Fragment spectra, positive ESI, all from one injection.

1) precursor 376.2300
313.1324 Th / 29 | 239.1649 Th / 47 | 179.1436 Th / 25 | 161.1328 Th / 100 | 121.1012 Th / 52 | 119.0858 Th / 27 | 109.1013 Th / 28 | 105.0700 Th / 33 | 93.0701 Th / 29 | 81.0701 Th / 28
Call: Ranked ion formulas (unconfirmed): C16H35NNaO7+ (87% of fragment height). Top candidate: [M+Na]+ of C16H35NO7. Assuming C16H35NNaO7+: fragments: 239.1649 C14H23O3+, 179.1436 C12H19O+, 161.1328 C12H17+, 121.1012 C9H13+, 119.0858 C9H11+, 109.1013 C8H13+, 105.0700 C8H9+, 93.0701 C7H9+, 81.0701 C6H9+. Eluted at 4.9 min.

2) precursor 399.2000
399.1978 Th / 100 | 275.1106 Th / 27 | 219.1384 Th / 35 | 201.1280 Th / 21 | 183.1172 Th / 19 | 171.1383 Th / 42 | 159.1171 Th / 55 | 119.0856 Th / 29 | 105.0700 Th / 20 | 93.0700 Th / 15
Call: Fragments with one fitting formula: 171.1383 C10H19O2+, 159.1171 C12H15+, 119.0856 C9H11+, 105.0700 C8H9+, 93.0700 C7H9+. Eluted at 4.9 min.

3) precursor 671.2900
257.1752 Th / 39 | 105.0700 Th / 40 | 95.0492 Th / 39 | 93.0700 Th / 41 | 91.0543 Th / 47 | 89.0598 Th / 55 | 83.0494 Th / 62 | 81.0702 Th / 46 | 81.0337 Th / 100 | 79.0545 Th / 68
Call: Ranked ion formulas (unconfirmed): C32H47O15+ (100% of fragment height). Top candidate: [M+H]+ of C32H46O15. Assuming C32H47O15+: main product ions: 257.1752 C14H25O4+, 105.0700 C8H9+, 95.0492 C6H7O+, 93.0700 C7H9+, 91.0543 C7H7+, 89.0598 C4H9O2+, 83.0494 C5H7O+, 81.0702 C6H9+, 81.0337 C5H5O+, 79.0545 C6H7+. Eluted at 4.9 min.

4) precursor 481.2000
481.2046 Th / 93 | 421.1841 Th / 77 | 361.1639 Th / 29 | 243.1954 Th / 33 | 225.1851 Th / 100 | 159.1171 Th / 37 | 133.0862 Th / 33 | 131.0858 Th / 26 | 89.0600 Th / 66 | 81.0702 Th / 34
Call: Fragments with one fitting formula: 159.1171 C12H15+, 131.0858 C10H11+, 89.0600 C4H9O2+, 81.0702 C6H9+. Possible markers: 89.0600 (polyethylene glycol unit). Eluted at 4.9 min.

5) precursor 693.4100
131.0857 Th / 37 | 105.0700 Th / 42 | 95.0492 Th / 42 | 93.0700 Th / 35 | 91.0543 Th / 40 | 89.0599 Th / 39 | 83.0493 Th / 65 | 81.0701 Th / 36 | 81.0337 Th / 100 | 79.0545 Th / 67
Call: Ranked ion formulas (unconfirmed): C40H57N2O8+ (100% of fragment height). Fragments with one fitting formula: 131.0857 C10H11+, 105.0700 C8H9+, 95.0492 C6H7O+, 93.0700 C7H9+, 91.0543 C7H7+, 89.0599 C4H9O2+, 83.0493 C5H7O+, 81.0701 C6H9+, 81.0337 C5H5O+, 79.0545 C6H7+. Possible markers: 91.0543 (benzyl or tropylium), 89.0599 (polyethylene glycol unit). Eluted at 4.9 min.

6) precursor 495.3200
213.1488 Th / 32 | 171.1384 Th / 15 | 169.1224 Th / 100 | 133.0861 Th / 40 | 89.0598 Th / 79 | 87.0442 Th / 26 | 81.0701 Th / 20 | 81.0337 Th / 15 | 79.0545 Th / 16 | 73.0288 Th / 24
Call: Fragments with one fitting formula: 171.1384 C10H19O2+, 169.1224 C10H17O2+, 89.0598 C4H9O2+, 87.0442 C4H7O2+, 81.0701 C6H9+, 81.0337 C5H5O+, 79.0545 C6H7+, 73.0288 C3H5O2+. Possible markers: 89.0598 (polyethylene glycol unit). Eluted at 4.9 min.

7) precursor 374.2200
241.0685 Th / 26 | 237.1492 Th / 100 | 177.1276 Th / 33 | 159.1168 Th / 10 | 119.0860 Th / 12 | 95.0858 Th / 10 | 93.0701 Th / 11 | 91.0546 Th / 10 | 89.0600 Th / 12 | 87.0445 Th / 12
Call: Fragments with one fitting formula: 159.1168 C12H15+, 119.0860 C9H11+, 95.0858 C7H11+, 93.0701 C7H9+, 91.0546 C7H7+, 89.0600 C4H9O2+, 87.0445 C4H7O2+. Eluted at 4.9 min.

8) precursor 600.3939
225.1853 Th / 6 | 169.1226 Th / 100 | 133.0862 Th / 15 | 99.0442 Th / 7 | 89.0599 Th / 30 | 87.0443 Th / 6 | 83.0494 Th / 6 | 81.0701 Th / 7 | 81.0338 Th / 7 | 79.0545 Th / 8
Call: Ion C28H58NO12+, likely [M+NH4]+ of C28H54O12; structure open. Confidence 0.89. Eluted at 4.9 min.
Peak formulas, by exact mass: m/z 79.0545 C6H7+; m/z 81.0338 C5H5O+; m/z 81.0701 C6H9+; m/z 83.0494 C5H7O+; m/z 87.0443 C4H7O2+; m/z 89.0599 C4H9O2+; m/z 99.0442 C5H7O2+; m/z 169.1226 C10H17O2+; m/z 225.1853 C14H25O2+

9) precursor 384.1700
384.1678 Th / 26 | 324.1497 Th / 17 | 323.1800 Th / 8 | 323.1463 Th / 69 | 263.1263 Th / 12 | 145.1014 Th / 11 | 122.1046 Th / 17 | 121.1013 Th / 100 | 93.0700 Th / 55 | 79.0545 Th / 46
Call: Fragments with one fitting formula: 145.1014 C11H13+, 121.1013 C9H13+, 93.0700 C7H9+, 79.0545 C6H7+. Eluted at 4.9 min.

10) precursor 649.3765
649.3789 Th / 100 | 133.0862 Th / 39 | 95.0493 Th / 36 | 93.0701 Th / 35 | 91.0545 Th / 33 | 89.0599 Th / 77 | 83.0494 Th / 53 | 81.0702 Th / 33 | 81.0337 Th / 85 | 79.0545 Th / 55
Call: Ion C30H58NaO13+, likely [M+Na]+ of C30H58O13; structure open. Another ion of the same compound would help confirm this. Confidence 0.81. Eluted at 5.0 min.
Peak formulas, by exact mass: m/z 79.0545 C6H7+; m/z 81.0337 C5H5O+; m/z 81.0702 C6H9+; m/z 83.0494 C5H7O+; m/z 89.0599 C4H9O2+; m/z 91.0545 C7H7+; m/z 93.0701 C7H9+; m/z 95.0493 C6H7O+; m/z 649.3789 C30H58NaO13+ precursor

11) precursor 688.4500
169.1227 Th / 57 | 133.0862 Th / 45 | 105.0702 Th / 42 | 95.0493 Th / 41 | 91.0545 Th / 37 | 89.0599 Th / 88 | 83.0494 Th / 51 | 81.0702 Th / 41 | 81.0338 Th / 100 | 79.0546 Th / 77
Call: Fragments with one fitting formula: 169.1227 C10H17O2+, 105.0702 C8H9+, 95.0493 C6H7O+, 91.0545 C7H7+, 89.0599 C4H9O2+, 83.0494 C5H7O+, 81.0702 C6H9+, 81.0338 C5H5O+, 79.0546 C6H7+. Possible markers: 91.0545 (benzyl or tropylium), 89.0599 (polyethylene glycol unit). Eluted at 5.0 min.

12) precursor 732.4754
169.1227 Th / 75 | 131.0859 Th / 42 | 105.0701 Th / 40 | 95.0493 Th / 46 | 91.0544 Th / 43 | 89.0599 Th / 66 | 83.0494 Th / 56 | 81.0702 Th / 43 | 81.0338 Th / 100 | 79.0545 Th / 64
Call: Ranked ion formulas (unconfirmed): C34H70NO15+ (100% of fragment height). Fragments with one fitting formula: 169.1227 C10H17O2+, 131.0859 C10H11+, 105.0701 C8H9+, 95.0493 C6H7O+, 91.0544 C7H7+, 89.0599 C4H9O2+, 83.0494 C5H7O+, 81.0702 C6H9+, 81.0338 C5H5O+, 79.0545 C6H7+. Possible markers: 91.0544 (benzyl or tropylium), 89.0599 (polyethylene glycol unit). Eluted at 5.0 min.

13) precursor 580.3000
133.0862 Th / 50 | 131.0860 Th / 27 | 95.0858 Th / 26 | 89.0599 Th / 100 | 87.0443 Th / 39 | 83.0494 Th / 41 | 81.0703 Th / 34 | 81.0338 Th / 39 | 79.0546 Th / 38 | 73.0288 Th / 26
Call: Fragments with one fitting formula: 131.0860 C10H11+, 95.0858 C7H11+, 89.0599 C4H9O2+, 87.0443 C4H7O2+, 83.0494 C5H7O+, 81.0703 C6H9+, 81.0338 C5H5O+, 79.0546 C6H7+, 73.0288 C3H5O2+. Possible markers: 89.0599 (polyethylene glycol unit). Eluted at 5.0 min.

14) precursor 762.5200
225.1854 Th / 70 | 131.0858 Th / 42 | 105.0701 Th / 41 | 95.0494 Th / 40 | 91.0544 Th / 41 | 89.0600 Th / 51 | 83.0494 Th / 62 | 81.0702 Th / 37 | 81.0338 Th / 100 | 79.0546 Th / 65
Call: Fragments with one fitting formula: 131.0858 C10H11+, 105.0701 C8H9+, 95.0494 C6H7O+, 91.0544 C7H7+, 89.0600 C4H9O2+, 83.0494 C5H7O+, 81.0702 C6H9+, 81.0338 C5H5O+, 79.0546 C6H7+. Possible markers: 91.0544 (benzyl or tropylium), 89.0600 (polyethylene glycol unit). Eluted at 5.0 min.

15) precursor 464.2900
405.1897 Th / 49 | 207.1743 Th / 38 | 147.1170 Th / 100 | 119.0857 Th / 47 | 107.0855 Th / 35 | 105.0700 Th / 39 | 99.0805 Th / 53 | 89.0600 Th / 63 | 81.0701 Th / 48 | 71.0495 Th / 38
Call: Fragments with one fitting formula: 147.1170 C11H15+, 119.0857 C9H11+, 107.0855 C8H11+, 105.0700 C8H9+, 99.0805 C6H11O+, 89.0600 C4H9O2+, 81.0701 C6H9+, 71.0495 C4H7O+. Possible markers: 89.0600 (polyethylene glycol unit). Eluted at 5.0 min.

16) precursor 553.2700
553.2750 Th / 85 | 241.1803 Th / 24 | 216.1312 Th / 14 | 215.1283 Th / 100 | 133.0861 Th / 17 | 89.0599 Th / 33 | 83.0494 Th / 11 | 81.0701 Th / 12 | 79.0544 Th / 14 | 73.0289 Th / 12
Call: Fragments with one fitting formula: 89.0599 C4H9O2+, 83.0494 C5H7O+, 81.0701 C6H9+, 79.0544 C6H7+, 73.0289 C3H5O2+. Possible markers: 89.0599 (polyethylene glycol unit). Eluted at 5.1 min.

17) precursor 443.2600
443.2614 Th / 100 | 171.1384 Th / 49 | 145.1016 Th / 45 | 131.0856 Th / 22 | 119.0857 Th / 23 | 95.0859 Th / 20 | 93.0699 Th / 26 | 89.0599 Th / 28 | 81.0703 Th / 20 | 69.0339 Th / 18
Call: Fragments with one fitting formula: 171.1384 C10H19O2+, 145.1016 C11H13+, 131.0856 C10H11+, 119.0857 C9H11+, 95.0859 C7H11+, 93.0699 C7H9+, 89.0599 C4H9O2+, 81.0703 C6H9+, 69.0339 C4H5O+. Possible markers: 89.0599 (polyethylene glycol unit). Eluted at 5.1 min.

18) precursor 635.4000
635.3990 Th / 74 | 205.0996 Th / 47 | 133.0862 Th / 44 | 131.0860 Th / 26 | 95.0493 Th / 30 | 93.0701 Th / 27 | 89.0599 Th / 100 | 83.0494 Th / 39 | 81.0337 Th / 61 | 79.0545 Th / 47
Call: Fragments with one fitting formula: 131.0860 C10H11+, 95.0493 C6H7O+, 93.0701 C7H9+, 89.0599 C4H9O2+, 83.0494 C5H7O+, 81.0337 C5H5O+, 79.0545 C6H7+. Possible markers: 89.0599 (polyethylene glycol unit). Eluted at 5.1 min.

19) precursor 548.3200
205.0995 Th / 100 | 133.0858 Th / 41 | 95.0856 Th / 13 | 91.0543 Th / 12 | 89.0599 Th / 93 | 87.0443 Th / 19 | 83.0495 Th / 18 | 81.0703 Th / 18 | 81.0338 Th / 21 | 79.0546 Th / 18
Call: Ranked ion formulas (unconfirmed): C28H47NNaO8+ (100% of fragment height). Fragments with one fitting formula: 95.0856 C7H11+, 91.0543 C7H7+, 89.0599 C4H9O2+, 87.0443 C4H7O2+, 83.0495 C5H7O+, 81.0703 C6H9+, 81.0338 C5H5O+, 79.0546 C6H7+. Possible markers: 89.0599 (polyethylene glycol unit). Eluted at 5.1 min.

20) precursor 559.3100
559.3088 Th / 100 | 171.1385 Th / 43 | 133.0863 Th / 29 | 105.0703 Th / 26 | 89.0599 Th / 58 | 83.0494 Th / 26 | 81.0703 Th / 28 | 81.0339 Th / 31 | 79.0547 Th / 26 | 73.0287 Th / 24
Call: Ranked ion formulas (unconfirmed): C28H47O11+ (100% of fragment height). Fragments with one fitting formula: 171.1385 C10H19O2+, 105.0703 C8H9+, 89.0599 C4H9O2+, 83.0494 C5H7O+, 81.0703 C6H9+, 81.0339 C5H5O+, 79.0547 C6H7+, 73.0287 C3H5O2+. Possible markers: 89.0599 (polyethylene glycol unit). Eluted at 5.1 min.

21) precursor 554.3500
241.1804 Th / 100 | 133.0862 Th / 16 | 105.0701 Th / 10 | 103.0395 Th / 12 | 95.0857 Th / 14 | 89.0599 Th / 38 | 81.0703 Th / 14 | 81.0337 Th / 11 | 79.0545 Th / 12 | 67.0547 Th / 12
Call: Best ion formula, uncertain: C30H52NO6S+. Confidence 0.53. Eluted at 5.1 min.
Peak formulas, by exact mass: m/z 67.0547 C5H7+; m/z 79.0545 C6H7+; m/z 81.0337 C5H5O+; m/z 81.0703 C6H9+; m/z 95.0857 C7H11+; m/z 103.0395 C4H7O3+; m/z 105.0701 C8H9+; m/z 241.1804 C14H25O3+

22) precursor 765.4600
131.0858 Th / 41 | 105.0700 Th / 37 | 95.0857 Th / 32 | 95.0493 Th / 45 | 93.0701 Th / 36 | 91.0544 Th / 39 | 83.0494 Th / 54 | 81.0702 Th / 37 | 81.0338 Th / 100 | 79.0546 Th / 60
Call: Fragments with one fitting formula: 131.0858 C10H11+, 105.0700 C8H9+, 95.0857 C7H11+, 95.0493 C6H7O+, 93.0701 C7H9+, 91.0544 C7H7+, 83.0494 C5H7O+, 81.0702 C6H9+, 81.0338 C5H5O+, 79.0546 C6H7+. Possible markers: 91.0544 (benzyl or tropylium). Eluted at 5.2 min.

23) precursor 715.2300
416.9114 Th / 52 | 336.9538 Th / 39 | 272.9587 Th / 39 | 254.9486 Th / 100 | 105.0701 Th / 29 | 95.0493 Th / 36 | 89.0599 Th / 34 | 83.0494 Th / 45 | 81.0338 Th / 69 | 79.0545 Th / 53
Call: Ranked ion formulas (unconfirmed): C29H47O16S2+ (94% of fragment height). Fragments with one fitting formula: 105.0701 C8H9+, 95.0493 C6H7O+, 89.0599 C4H9O2+, 83.0494 C5H7O+, 81.0338 C5H5O+, 79.0545 C6H7+. Possible markers: 89.0599 (polyethylene glycol unit). Eluted at 5.2 min.

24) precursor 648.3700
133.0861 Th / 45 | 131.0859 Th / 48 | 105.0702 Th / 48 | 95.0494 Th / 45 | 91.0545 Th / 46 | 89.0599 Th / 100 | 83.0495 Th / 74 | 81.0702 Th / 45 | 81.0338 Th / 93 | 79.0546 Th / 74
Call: Fragments with one fitting formula: 131.0859 C10H11+, 105.0702 C8H9+, 95.0494 C6H7O+, 91.0545 C7H7+, 89.0599 C4H9O2+, 83.0495 C5H7O+, 81.0702 C6H9+, 81.0338 C5H5O+, 79.0546 C6H7+. Possible markers: 91.0545 (benzyl or tropylium), 89.0599 (polyethylene glycol unit). Eluted at 5.2 min.

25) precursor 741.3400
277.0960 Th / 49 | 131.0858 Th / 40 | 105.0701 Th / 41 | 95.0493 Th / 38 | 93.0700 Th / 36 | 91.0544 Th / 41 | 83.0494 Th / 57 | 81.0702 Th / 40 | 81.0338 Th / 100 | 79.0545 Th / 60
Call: Ranked ion formulas (unconfirmed): C30H53N4O17+ (100% of fragment height). Fragments with one fitting formula: 131.0858 C10H11+, 105.0701 C8H9+, 95.0493 C6H7O+, 93.0700 C7H9+, 91.0544 C7H7+, 83.0494 C5H7O+, 81.0702 C6H9+, 81.0338 C5H5O+, 79.0545 C6H7+. Possible markers: 91.0544 (benzyl or tropylium). Eluted at 5.2 min.

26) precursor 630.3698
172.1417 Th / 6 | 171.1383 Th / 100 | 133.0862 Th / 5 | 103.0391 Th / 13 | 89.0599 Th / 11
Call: Ranked ion formulas (unconfirmed): C28H56NO14+ (94% of fragment height). Top candidate: [M+NH4]+ of C28H52O14. Assuming C28H56NO14+: fragment formulas: 171.1383 C10H19O2+, 103.0391 C4H7O3+, 89.0599 C4H9O2+. Eluted at 5.4 min.

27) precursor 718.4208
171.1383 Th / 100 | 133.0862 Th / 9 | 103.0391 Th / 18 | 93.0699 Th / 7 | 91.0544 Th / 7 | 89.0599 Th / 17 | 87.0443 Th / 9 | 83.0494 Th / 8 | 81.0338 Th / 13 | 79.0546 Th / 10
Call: Ranked ion formulas (unconfirmed): C32H64NO16+ (96% of fragment height). Fragments with one fitting formula: 171.1383 C10H19O2+, 103.0391 C4H7O3+, 93.0699 C7H9+, 91.0544 C7H7+, 89.0599 C4H9O2+, 87.0443 C4H7O2+, 83.0494 C5H7O+, 81.0338 C5H5O+, 79.0546 C6H7+. Possible markers: 89.0599 (polyethylene glycol unit). Eluted at 5.4 min.

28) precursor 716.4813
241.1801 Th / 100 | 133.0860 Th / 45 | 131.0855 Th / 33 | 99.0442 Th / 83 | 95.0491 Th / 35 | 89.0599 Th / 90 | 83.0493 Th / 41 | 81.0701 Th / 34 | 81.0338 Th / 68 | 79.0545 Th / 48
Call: Fragments with one fitting formula: 131.0855 C10H11+, 99.0442 C5H7O2+, 95.0491 C6H7O+, 89.0599 C4H9O2+, 83.0493 C5H7O+, 81.0701 C6H9+, 81.0338 C5H5O+, 79.0545 C6H7+. Possible markers: 89.0599 (polyethylene glycol unit). Eluted at 5.5 min.

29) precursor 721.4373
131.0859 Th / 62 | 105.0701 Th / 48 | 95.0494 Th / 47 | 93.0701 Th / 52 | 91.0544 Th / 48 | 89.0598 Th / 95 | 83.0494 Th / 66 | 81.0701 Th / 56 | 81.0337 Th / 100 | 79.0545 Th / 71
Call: Ranked ion formulas (unconfirmed): C36H65O14+ (100% of fragment height). Top candidate: [M+H]+ of C36H64O14. Assuming C36H65O14+: assigned ions: 131.0859 C10H11+, 105.0701 C8H9+, 95.0494 C6H7O+, 93.0701 C7H9+, 91.0544 C7H7+, 89.0598 C4H9O2+, 83.0494 C5H7O+, 81.0701 C6H9+, 81.0337 C5H5O+, 79.0545 C6H7+. Eluted at 5.5 min.

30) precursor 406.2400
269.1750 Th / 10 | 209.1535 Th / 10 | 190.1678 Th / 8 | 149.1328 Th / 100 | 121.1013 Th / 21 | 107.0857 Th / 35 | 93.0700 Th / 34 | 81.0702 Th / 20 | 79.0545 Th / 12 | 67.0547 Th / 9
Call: Fragments with one fitting formula: 149.1328 C11H17+, 121.1013 C9H13+, 107.0857 C8H11+, 93.0700 C7H9+, 81.0702 C6H9+, 79.0545 C6H7+, 67.0547 C5H7+. Eluted at 5.5 min.

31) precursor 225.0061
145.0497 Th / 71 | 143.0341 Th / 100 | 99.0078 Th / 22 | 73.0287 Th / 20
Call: Best ion formula, uncertain: C6H9O7S+. Confidence 0.50. Eluted at 5.6 min.
Peak formulas, by exact mass: m/z 73.0287 C3H5O2+; m/z 99.0078 C4H3O3+; m/z 143.0341 C6H7O4+ (H2O3S lost); m/z 145.0497 C6H9O4+ (SO3 lost)

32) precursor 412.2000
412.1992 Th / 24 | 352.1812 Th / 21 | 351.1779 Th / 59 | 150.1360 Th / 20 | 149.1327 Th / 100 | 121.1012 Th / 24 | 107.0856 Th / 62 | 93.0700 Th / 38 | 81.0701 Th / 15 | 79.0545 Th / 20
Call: Fragments with one fitting formula: 149.1327 C11H17+, 121.1012 C9H13+, 107.0856 C8H11+, 93.0700 C7H9+, 81.0701 C6H9+, 79.0545 C6H7+. Eluted at 5.6 min.

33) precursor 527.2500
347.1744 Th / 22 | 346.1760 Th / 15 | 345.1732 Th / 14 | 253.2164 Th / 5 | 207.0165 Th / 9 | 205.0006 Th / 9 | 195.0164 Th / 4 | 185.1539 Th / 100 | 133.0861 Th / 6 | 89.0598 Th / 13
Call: Fragments with one fitting formula: 89.0598 C4H9O2+. Eluted at 5.6 min.

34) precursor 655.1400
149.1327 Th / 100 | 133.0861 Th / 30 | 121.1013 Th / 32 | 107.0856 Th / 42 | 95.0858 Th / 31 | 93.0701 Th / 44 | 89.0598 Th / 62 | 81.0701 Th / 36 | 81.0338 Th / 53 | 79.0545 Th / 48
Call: Ranked ion formulas (unconfirmed): C30H27N2O15+ (96% of fragment height). Fragments with one fitting formula: 149.1327 C11H17+, 121.1013 C9H13+, 107.0856 C8H11+, 95.0858 C7H11+, 93.0701 C7H9+, 89.0598 C4H9O2+, 81.0701 C6H9+, 81.0338 C5H5O+, 79.0545 C6H7+. Possible markers: 89.0598 (polyethylene glycol unit). Eluted at 5.6 min.

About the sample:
Mass spectrometer: Q Exactive
Method: C18 RP-UHPLC Q Exactive positive
Run type: blank
Study: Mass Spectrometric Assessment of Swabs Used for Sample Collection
